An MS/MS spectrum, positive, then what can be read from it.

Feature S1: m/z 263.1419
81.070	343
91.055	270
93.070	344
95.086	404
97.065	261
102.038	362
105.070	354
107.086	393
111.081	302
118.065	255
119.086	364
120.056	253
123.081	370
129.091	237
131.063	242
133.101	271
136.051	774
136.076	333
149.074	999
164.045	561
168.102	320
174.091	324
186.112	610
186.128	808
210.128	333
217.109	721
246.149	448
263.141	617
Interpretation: Small ions: 133.101 C10H13+, 129.091 C7H13O2+, 123.081 C8H11O+, 119.086 C9H11+, 111.081 C7H11O+, 107.086 C8H11+, 105.070 C8H9+, 97.065 C6H9O+, 95.086 C7H11+, 93.070 C7H9+, 91.055 C7H7+, 81.070 C6H9+. Possible markers: 91.055 (benzyl or tropylium). No confident formula. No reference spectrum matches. It comes off at 8.9 min.

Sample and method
Organism or sample type: Streptomyces sp. 11-1-2
Instrument: Q Exactive
Preparation in this study: Agar plate cultures extracted with ethyl acetate, dried, redissolved in methanol; Vanquish UHPLC, C18 column, water/acetonitrile with formic acid gradient, Q Exactive Orbitrap, mixed polarity mode.
This injection: material: agar culture ethyl acetate extract; genotype: wild type; medium: yeast extract-malt extract-starch agar; time: 14 days; strain: 11-1-2
Title: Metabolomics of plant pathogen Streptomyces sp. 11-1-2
Keywords: Streptomyces, Phytotoxin, Plant pathogen, metabolomics
